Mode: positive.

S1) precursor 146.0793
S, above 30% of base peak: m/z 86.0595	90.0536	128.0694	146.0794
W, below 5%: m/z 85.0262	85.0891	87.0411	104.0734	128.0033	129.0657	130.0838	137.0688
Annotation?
Ion C6H12NO3+, likely [M+H]+ of C6H11NO3; structure open. Retention time: 0.5 min.
Peaks: 86.0595 C4H8NO+ loss of C2H4O2 | 90.0536 C3H8NO2+ loss of C3H4O | 128.0694 C6H10NO2+ loss of H2O | 146.0794 C6H12NO3+ precursor

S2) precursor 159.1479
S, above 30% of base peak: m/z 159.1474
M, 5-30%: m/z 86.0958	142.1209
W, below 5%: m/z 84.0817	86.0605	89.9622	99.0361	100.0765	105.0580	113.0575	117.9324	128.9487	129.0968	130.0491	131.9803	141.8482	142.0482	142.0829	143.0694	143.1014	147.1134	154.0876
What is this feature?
Ion C8H19N2O+, likely [M+H]+ of C8H18N2O; structure open. Retention time: 0.5 min.
Candidates for C8H18N2O [M+H]+, with the chance of each: 12% C3:0 Cadaverine, CCC(=O)NCCCCCN | 5% 3-amino-N-pentylpropanamide, CCCCCNC(=O)CCN | 4% 4-amino-N-butylbutanamide, CCCCNC(=O)CCCN | 4% CC(=O)CNCCCCCN (in silico) | 75% not listed
Peaks: 86.0605 C4H8NO+ loss of C4H11N | 86.0958 C5H12N+ loss of C3H7NO | 142.1209 C8H16NO+ loss of NH3 | 159.1474 C8H19N2O+ precursor

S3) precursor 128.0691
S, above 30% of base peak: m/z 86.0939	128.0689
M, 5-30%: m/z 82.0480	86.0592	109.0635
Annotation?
Tentative composition C6H10NO2+. A better scan would help confirm this. Retention time: 0.5 min.

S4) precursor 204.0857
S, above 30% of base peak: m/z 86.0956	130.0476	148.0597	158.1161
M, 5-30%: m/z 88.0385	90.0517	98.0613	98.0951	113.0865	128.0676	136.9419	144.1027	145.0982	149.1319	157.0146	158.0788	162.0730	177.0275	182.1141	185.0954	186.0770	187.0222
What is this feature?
Ion C8H14NO5+, likely [M+H]+ of C8H13NO5; structure open. Retention time: 0.6 min.
Peaks: 86.0956 C5H12N+ loss of C3H2O5 | 88.0385 C3H6NO2+ loss of C5H8O3 | 98.0951 C6H12N+ loss of C2H2O5 | 130.0476 C5H8NO3+ loss of C3H6O2 | 148.0597 C5H10NO4+ loss of C3H4O | 158.0788 C7H12NO3+ loss of CH2O2

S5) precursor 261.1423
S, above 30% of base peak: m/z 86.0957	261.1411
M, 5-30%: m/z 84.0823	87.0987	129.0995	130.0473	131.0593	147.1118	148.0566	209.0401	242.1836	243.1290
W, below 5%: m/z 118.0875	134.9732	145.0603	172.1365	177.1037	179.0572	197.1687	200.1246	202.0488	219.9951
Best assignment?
Ion C11H21N2O5+, likely [M+H]+ of C11H20N2O5; structure open. A better scan would help confirm this. Retention time: 0.6 min.
Peaks: 86.0957 C5H12N+ loss of C6H9NO5 | 131.0593 C8H7N2+ loss of C3H14O5 | 147.1118 C6H15N2O2+ loss of C5H6O3 | 261.1411 C11H21N2O5+ precursor

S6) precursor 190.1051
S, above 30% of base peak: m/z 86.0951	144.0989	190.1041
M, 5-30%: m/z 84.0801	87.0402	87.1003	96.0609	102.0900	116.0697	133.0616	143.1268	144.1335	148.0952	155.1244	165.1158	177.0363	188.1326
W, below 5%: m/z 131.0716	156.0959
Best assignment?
The ion is C8H16NO4+. A better scan would help confirm this. Retention time: 0.6 min.
Peaks: 84.0801 C5H10N+ loss of C3H6O4 | 86.0951 C5H12N+ loss of C3H4O4 | 102.0900 C5H12NO+ loss of C3H4O3 | 116.0697 C5H10NO2+ loss of C3H6O2 | 148.0952 C6H14NO3+ loss of C2H2O | 190.1041 C8H16NO4+ precursor

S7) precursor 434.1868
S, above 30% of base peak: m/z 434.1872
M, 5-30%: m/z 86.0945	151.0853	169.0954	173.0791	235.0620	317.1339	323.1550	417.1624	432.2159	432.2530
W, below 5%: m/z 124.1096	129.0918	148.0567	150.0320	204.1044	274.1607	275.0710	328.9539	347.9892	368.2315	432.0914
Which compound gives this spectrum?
[M+H]+ of C25H27N3O2S; best candidate, uncertain: Brexpiprazole, O=c1ccc2ccc(OCCCCN3CCN(c4cccc5sccc45)CC3)cc2[nH]1. A better scan would help confirm this. Retention time: 0.7 min.
Candidates for C25H27N3O2S [M+H]+, with the chance of each: 51% Brexpiprazole, O=c1ccc2ccc(OCCCCN3CCN(c4cccc5sccc45)CC3)cc2[nH]1 | 49% not listed
Peaks: 86.0945 C5H12N+ | 151.0853 C8H11N2O+ | 169.0954 C8H13N2O2+ | 204.1044 C9H18NO2S+ | 274.1607 C17H24NS+ loss of C8H4N2O2 | 317.1339 C22H21S+ loss of C3H7N3O2 | 323.1550 C20H23N2S+ loss of C5H5NO2 | 417.1624 C25H25N2O2S+ loss of NH3 | 434.1872 C25H28N3O2S+ precursor

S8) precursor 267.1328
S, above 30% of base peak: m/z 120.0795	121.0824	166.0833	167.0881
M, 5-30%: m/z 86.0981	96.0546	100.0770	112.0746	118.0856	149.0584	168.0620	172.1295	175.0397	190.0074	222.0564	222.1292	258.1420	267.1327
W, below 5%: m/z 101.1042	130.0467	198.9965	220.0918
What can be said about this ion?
Tentative composition C13H19N2O4+. A better scan would help confirm this. Retention time: 0.8 min.

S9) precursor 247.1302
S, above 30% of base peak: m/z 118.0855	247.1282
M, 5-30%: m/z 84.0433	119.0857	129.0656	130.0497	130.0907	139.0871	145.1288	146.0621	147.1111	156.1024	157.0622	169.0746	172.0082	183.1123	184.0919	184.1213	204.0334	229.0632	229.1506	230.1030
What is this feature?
The ion is C10H19N2O5+. A better scan would help confirm this. Retention time: 0.8 min.
Candidates for C10H18N2O5 [M+H]+, with the chance of each: 17% gamma-glutamylvaline, CC(C)C(NC(=O)CCC(N)C(=O)O)C(=O)O | 5% 2-amino-5-[[(1S)-1-carboxybutyl]amino]-5-oxopentanoic acid, CCCC(NC(=O)CCC(N)C(=O)O)C(=O)O | 3% 2-amino-5-(4-carboxybutylamino)-5-oxopentanoic acid, NC(CCC(=O)NCCCCC(=O)O)C(=O)O (in silico) | 75% not listed
Peaks: 84.0433 C4H6NO+ loss of C6H13NO4 | 118.0855 C5H12NO2+ loss of C5H7NO3 | 119.0857 C9H11+ loss of CH8N2O5 | 129.0656 C5H9N2O2+ loss of C5H10O3 | 130.0497 C5H8NO3+ loss of C5H11NO2 | 147.1111 C6H15N2O2+ loss of C4H4O3 | 183.1123 C9H15N2O2+ loss of CH2O2 + H2O | 247.1282 C10H19N2O5+ precursor

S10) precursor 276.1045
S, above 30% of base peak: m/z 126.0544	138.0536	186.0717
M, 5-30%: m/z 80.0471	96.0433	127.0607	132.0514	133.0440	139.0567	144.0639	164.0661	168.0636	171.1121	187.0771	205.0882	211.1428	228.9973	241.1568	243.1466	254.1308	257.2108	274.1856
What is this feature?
Tentative composition C11H18NO7+. A better scan would help confirm this. Retention time: 0.8 min.
Candidates, with the chance of each: 30% N-Acetylmuramic Acid, CC(=O)NC1C(O)OC(CO)C(O)C1OC(C)C(=O)O as [M+H-H2O]+ | 5% (5-acetamido-3,4,6-trihydroxyoxan-2-yl)methyl prop-2-enoate, C=CC(=O)OCC1OC(O)C(NC(C)=O)C(O)C1O as [M+H]+ | 3% CC(O)=NC1C2OCC(O2)C(O)C1OC(C)C(=O)O as [M+H]+ | 3% 2-Acetamido-4-O-(1-carboxyethyl)-2-deoxyglucose, CC(=O)NC1C(O)OC(CO)C(OC(C)C(=O)O)C1O as [M+H-H2O]+ | 59% not listed
Peaks: 96.0433 C5H6NO+ loss of C6H12O6 | 126.0544 C6H8NO2+ loss of C5H10O5 | 138.0536 C7H8NO2+ loss of C4H10O5 | 144.0639 C6H10NO3+ loss of C5H8O4 | 168.0636 C8H10NO3+ loss of C3H8O4

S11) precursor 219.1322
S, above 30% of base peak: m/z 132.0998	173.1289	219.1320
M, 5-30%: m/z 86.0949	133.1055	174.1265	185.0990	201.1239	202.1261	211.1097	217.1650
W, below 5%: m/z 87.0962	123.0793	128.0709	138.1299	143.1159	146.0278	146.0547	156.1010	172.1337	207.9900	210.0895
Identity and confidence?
The ion is C9H19N2O4+. A better scan would help confirm this. Retention time: 0.9 min.

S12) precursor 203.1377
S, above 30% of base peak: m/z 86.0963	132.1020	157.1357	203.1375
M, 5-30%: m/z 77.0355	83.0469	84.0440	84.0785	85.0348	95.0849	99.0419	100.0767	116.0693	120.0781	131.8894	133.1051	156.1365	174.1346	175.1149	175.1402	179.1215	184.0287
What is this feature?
Ion C9H19N2O3+, likely [M+H]+ of C9H18N2O3; structure open. Class: Carboxylic acids and derivatives. Retention time: 0.9 min.
Candidates for C9H18N2O3 [M+H]+, with the chance of each: 14% Ala-Ile, CCC(C)C(NC(=O)C(C)N)C(=O)O | 13% Ala-Leu, CC(C)CC(NC(=O)C(C)N)C(=O)O | 4% H-Beta-Ala-Leu-OH, CC(C)CC(NC(=O)CCN)C(=O)O | 69% not listed
Peaks: 84.0440 C4H6NO+ loss of C5H13NO2 | 86.0963 C5H12N+ loss of C4H7NO3 | 95.0849 C7H11+ loss of C2H8N2O3 | 116.0693 C5H10NO2+ loss of C4H9NO | 132.1020 C6H14NO2+ loss of C3H5NO | 203.1375 C9H19N2O3+ precursor

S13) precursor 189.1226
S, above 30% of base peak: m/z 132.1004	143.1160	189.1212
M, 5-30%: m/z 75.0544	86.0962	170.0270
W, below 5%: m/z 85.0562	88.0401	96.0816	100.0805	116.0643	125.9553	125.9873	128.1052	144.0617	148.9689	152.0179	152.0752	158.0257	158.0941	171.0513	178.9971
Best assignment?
Ion C8H17N2O3+, likely [M+H]+ of C8H16N2O3; structure open. A better scan would help confirm this. Retention time: 1.0 min.
Candidates for C8H16N2O3 [M+H]+, with the chance of each: 15% Gly-Ile, CCC(C)C(NC(=O)CN)C(=O)O | 85% not listed
Peaks: 75.0544 C2H7N2O+ loss of C6H10O2 | 86.0962 C5H12N+ loss of C3H5NO3 | 132.1004 C6H14NO2+ loss of C2H3NO | 143.1160 C7H15N2O+ loss of CH2O2 | 189.1212 C8H17N2O3+ precursor

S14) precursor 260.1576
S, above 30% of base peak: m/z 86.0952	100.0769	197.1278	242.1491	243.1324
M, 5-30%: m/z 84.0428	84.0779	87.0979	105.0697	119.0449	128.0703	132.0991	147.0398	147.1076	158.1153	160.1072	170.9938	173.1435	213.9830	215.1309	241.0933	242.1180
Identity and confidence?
Ion C11H22N3O4+, likely [M+H]+ of C11H21N3O4; structure open. Class: Carboxylic acids and derivatives. A better scan would help confirm this. Retention time: 1.0 min.
Peaks: 84.0428 C4H6NO+ loss of C7H16N2O3 | 86.0952 C5H12N+ loss of C6H10N2O4 | 105.0697 C8H9+ loss of C3H13N3O4 | 119.0449 C3H7N2O3+ loss of C8H15NO | 128.0703 C6H10NO2+ loss of C5H12N2O2 | 147.0398 C4H7N2O4+ loss of C7H15N | 158.1153 C8H16NO2+ loss of C3H6N2O2 | 160.1072 C6H14N3O2+ loss of C5H8O2 | 197.1278 C10H17N2O2+ loss of CH5NO2 | 242.1491 C11H20N3O3+ loss of H2O | 243.1324 C11H19N2O4+ loss of NH3

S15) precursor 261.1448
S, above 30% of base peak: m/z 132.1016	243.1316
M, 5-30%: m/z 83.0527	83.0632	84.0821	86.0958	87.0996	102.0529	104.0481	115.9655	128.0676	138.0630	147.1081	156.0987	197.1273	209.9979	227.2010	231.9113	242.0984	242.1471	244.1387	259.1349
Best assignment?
[M+H]+ of C11H20N2O5; a weak lead is gamma-Glutamylleucine, CC(C)CC(NC(=O)CCC(N)C(=O)O)C(=O)O or something close to it. Retention time: 1.1 min.
Candidates for C11H20N2O5 [M+H]+, with the chance of each: 42% gamma-Glutamylleucine, CC(C)CC(NC(=O)CCC(N)C(=O)O)C(=O)O | 58% not listed
Peaks: 86.0958 C5H12N+ loss of C6H9NO5 | 102.0529 C4H8NO2+ loss of C7H13NO3 | 104.0481 C7H6N+ loss of C4H15NO5 | 132.1016 C6H14NO2+ loss of C5H7NO3 | 197.1273 C10H17N2O2+ loss of CH2O2 + H2O | 243.1316 C11H19N2O4+ loss of H2O

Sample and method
Organism or sample type: Homo sapiens
Instrument: maXis
Study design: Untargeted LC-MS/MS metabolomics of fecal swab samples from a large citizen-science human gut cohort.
Clinical group: unhealthy (not otherwise specified)
Extract: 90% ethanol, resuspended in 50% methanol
Material: feces
Project: AmericanGut3K dataset
